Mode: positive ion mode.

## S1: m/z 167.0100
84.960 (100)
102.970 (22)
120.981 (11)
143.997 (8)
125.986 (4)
Likely calcium adduct ion: CaC3H8N2O2Na+. tR 1.6 min.

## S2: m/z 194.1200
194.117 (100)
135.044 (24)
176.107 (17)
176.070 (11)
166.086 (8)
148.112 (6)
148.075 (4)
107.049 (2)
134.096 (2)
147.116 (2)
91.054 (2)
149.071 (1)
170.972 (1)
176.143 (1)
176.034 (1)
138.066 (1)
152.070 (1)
Likely formula C11H15NO2 ([M+H]+, ion C11H16NO2+). tR 1.7 min.
Peak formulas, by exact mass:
  91.054 C7H7+
  107.049 C7H7O+ loss of C4H9NO
  134.096 C9H12N+ loss of C2H4O2
  135.044 C8H7O2+ loss of C3H9N
  148.075 C9H10NO+ loss of C2H6O
  148.112 C10H14N+ loss of CH2O2
  152.070 C8H10NO2+ loss of C3H6
  166.086 C9H12NO2+ loss of C2H4
  176.107 C11H14NO+ loss of H2O
  194.117 precursor

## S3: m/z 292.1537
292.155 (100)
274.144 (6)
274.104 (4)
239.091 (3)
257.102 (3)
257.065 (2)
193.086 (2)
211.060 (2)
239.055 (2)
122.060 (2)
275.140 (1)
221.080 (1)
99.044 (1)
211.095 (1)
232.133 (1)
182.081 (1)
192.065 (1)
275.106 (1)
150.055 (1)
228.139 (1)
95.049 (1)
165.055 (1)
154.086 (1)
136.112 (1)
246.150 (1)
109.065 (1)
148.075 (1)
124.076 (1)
Best ion formula, uncertain: C16H22NO4+. tR 1.7 min.
Peak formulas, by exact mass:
  95.049 C6H7O+
  99.044 C5H7O2+
  109.065 C7H9O+
  122.060 C7H8NO+
  124.076 C7H10NO+
  136.112 C9H14N+
  148.075 C9H10NO+
  150.055 C8H8NO2+
  154.086 C8H12NO2+
  165.055 C9H9O3+
  182.081 C9H12NO3+
  192.065 C10H10NO3+
  193.086 C11H13O3+ loss of C5H9NO
  211.095 C11H15O4+ loss of C5H7N
  221.080 C12H13O4+ loss of C4H9N
  228.139 C15H18NO+ loss of CH2O2 + H2O
  232.133 C14H18NO2+ loss of C2H4O2
  274.144 C16H20NO3+ loss of H2O
  292.155 precursor

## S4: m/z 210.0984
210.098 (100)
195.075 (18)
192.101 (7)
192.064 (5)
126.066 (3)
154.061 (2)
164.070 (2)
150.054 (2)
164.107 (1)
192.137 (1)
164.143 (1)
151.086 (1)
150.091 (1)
Likely formula C8H11N5O2 ([M+H]+, ion C8H12N5O2+). Likely class: Imidazopyrimidines. tR 1.7 min.
Ranked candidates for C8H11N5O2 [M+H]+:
  8-Aminocaffeine, Cn1c(=O)c2c(nc(N)n2C)n(C)c1=O, p=0.07
  8-hydroxy-6-imino-1,3,9-trimethylpurin-2-one, Cn1c(=N)c2nc(O)n(C)c2n(C)c1=O, p=0.05
  2-amino-6-methoxy-7,9-dimethylpurin-8-one, COc1nc(N)nc2c1n(C)c(=O)n2C, p=0.04
  something else, p=0.84
Peak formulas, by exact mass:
  126.066 C5H8N3O+ loss of C3H4N2O
  154.061 C6H8N3O2+ loss of C2H4N2
  164.070 C7H8N4O+•
  192.064 C8H8N4O2+•
  195.075 C7H9N5O2+•
  210.098 precursor

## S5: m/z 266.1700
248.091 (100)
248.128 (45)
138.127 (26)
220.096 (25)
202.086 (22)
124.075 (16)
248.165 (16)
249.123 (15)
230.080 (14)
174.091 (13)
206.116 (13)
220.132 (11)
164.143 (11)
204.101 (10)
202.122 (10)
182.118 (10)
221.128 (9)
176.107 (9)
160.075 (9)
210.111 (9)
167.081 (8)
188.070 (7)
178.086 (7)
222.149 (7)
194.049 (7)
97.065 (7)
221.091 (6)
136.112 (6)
Fragments with one fitting formula: 164.143 C11H18N+, 138.127 C9H16N+, 136.112 C9H14N+. tR 1.7 min.

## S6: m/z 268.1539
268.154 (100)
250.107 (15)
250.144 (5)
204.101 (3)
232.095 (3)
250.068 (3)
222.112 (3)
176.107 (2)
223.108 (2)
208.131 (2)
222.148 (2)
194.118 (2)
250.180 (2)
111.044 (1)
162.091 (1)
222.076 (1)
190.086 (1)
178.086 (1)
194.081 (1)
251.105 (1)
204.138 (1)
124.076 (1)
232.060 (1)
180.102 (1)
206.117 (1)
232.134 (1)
Ion formula C14H22NO4+; adduct and structure open. tR 1.7 min.

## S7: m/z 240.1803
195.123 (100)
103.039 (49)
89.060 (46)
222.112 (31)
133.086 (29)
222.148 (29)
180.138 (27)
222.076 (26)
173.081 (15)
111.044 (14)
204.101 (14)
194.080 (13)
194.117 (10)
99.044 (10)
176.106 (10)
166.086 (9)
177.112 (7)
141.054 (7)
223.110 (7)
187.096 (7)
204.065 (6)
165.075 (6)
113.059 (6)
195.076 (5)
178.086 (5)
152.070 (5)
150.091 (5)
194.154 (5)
Likely formula C10H22O5 ([M+NH4]+, ion C10H26NO5+). tR 1.8 min.
Peak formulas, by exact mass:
  89.060 C4H9O2+
  99.044 C5H7O2+
  103.039 C4H7O3+
  111.044 C6H7O2+
  113.059 C6H9O2+
  177.112 C8H17O4+ loss of C2H9NO
  195.123 C8H19O5+ loss of C2H7N

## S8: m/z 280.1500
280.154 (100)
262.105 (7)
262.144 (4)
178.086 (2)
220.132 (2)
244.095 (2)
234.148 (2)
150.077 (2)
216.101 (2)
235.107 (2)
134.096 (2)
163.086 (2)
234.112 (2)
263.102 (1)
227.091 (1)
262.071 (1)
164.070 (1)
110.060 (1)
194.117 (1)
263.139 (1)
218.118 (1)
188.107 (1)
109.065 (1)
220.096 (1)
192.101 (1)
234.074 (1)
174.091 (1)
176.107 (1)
Fragments with one fitting formula: 150.077 C6H8N5+, 110.060 C6H8NO+, 109.065 C7H9O+. tR 1.8 min.

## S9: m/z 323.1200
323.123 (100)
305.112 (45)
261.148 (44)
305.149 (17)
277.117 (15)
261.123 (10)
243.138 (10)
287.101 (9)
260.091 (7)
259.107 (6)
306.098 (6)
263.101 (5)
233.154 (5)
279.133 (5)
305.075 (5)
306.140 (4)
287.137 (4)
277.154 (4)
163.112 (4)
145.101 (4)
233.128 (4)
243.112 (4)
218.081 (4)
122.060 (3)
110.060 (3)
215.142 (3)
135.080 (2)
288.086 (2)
Fragments with one fitting formula: 135.080 C9H11O+, 122.060 C7H8NO+, 110.060 C6H8NO+. tR 1.8 min.

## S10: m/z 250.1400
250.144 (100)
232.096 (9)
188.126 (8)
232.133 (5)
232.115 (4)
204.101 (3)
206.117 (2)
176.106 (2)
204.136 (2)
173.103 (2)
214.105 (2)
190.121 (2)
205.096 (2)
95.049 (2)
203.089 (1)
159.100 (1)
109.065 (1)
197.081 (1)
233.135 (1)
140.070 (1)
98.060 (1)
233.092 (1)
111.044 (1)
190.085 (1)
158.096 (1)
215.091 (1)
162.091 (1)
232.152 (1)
Fragments with one fitting formula: 140.070 C7H10NO2+, 111.044 C6H7O2+, 109.065 C7H9O+, 98.060 C5H8NO+, 95.049 C6H7O+. tR 1.8 min.

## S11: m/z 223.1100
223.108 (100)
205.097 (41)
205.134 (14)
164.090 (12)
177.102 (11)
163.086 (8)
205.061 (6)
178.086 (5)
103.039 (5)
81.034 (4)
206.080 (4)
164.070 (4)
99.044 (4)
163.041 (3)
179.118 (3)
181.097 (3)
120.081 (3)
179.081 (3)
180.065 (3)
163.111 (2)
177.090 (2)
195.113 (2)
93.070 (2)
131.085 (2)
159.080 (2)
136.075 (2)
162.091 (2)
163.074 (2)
Likely formula C11H14N2O3 ([M+H]+, ion C11H15N2O3+). tR 1.8 min.
Peak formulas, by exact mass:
  81.034 C5H5O+
  93.070 C7H9+
  99.044 C5H7O2+
  103.039 C4H7O3+
  120.081 C8H10N+
  131.085 C10H11+ loss of CH4N2O3
  136.075 C8H10NO+ loss of C3H5NO2
  162.091 C10H12NO+ loss of CH3NO2
  163.074 C10H11O2+ loss of CH4N2O
  163.086 C9H11N2O+ loss of C2H4O2
  164.070 C9H10NO2+ loss of C2H5NO
  177.102 C10H13N2O+ loss of CH2O2
  178.086 C10H12NO2+ loss of CH3NO
  179.081 C9H11N2O2+ loss of C2H4O
  179.118 C10H15N2O+ loss of CO2
  180.065 C9H10NO3+ loss of C2H5N
  181.097 C9H13N2O2+ loss of C2H2O
  195.113 C10H15N2O2+ loss of CO
  205.097 C11H13N2O2+ loss of H2O
  206.080 C11H12NO3+ loss of NH3
  223.108 precursor

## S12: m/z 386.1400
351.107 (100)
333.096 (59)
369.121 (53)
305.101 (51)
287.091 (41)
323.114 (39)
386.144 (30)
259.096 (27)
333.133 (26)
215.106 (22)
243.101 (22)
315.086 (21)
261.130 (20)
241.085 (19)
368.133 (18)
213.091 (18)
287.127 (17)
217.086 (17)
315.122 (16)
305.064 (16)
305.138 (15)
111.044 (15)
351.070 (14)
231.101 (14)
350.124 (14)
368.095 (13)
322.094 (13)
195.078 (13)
Likely calcium adduct ion: CaC12H30N2O7S+. tR 1.9 min.

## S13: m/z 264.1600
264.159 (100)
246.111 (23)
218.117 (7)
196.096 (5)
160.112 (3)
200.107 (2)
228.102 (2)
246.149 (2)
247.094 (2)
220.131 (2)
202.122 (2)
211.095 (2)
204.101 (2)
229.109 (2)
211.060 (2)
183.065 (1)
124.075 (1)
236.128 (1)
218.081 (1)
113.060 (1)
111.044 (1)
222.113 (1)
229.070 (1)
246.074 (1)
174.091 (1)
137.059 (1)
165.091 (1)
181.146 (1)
Best ion formula, uncertain: C15H22NO3+. A better scan would help confirm this. tR 1.9 min.

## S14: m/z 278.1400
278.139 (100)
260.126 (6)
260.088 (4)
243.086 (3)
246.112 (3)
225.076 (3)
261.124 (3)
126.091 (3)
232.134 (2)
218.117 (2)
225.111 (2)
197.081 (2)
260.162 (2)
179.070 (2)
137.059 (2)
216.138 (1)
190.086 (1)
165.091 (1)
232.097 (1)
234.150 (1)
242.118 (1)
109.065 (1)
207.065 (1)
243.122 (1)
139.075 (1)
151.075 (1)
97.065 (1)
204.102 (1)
Mass differences fit CO2 to 234.150, CH2O2 to 232.134, C2H6O to 232.097. Fragments with one fitting formula: 165.091 C10H13O2+, 139.075 C8H11O2+, 126.091 C7H12NO+, 109.065 C7H9O+, 97.065 C6H9O+. tR 1.9 min.

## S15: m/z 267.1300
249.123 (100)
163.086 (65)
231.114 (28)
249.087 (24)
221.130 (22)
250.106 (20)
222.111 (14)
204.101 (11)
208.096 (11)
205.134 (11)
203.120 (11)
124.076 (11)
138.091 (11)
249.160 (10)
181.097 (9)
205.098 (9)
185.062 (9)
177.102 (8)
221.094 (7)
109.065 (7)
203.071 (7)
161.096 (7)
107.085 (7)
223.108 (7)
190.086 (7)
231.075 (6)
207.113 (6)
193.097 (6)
Likely calcium adduct ion: CaC10H27O3S+. tR 1.9 min.

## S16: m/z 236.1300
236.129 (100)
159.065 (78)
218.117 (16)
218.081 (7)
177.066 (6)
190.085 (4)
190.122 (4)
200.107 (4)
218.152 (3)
Likely formula C13H17NO3 ([M+H]+, ion C13H18NO3+). tR 1.9 min.

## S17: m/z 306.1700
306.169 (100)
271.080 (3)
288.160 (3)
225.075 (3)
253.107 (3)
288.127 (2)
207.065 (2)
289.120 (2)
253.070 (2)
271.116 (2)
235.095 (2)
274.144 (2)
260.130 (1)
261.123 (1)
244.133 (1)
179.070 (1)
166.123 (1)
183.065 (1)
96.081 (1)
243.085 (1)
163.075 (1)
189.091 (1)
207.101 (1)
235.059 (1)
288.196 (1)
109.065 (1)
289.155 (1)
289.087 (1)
Ion formula C17H24NO4+; adduct and structure open. tR 1.9 min.

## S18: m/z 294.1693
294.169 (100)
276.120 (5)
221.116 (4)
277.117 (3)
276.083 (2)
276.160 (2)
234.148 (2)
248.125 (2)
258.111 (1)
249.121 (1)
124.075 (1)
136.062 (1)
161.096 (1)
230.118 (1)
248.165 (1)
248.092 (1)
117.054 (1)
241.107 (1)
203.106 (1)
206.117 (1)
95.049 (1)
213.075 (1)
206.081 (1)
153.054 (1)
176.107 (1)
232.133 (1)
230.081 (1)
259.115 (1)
Best ion formula, uncertain: C16H24NO4+. tR 2.0 min.
Peak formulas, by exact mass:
  95.049 C6H7O+
  117.054 C5H9O3+
  124.075 C7H10NO+
  153.054 C8H9O3+
  161.096 C11H13O+
  176.107 C11H14NO+
  203.106 C13H15O2+ loss of C3H9NO2
  206.081 C11H12NO3+ loss of C5H12O
  206.117 C12H16NO2+ loss of C4H8O2
  221.116 C13H17O3+ loss of C3H7NO
  230.118 C14H16NO2+ loss of C2H8O2
  232.133 C14H18NO2+ loss of C2H6O2
  234.148 C14H20NO2+ loss of C2H4O2
  276.160 C16H22NO3+ loss of H2O
  294.169 precursor

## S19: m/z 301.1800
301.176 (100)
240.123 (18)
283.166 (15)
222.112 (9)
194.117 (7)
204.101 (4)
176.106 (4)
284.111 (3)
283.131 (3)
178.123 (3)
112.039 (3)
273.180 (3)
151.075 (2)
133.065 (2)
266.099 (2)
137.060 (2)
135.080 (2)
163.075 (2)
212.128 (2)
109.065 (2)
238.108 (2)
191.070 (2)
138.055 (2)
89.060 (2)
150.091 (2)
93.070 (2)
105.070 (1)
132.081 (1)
Fragments with one fitting formula: 151.075 C9H11O2+, 150.091 C9H12NO+, 137.060 C8H9O2+, 135.080 C9H11O+, 109.065 C7H9O+, 105.070 C8H9+, 93.070 C7H9+, 89.060 C4H9O2+. tR 2.0 min.
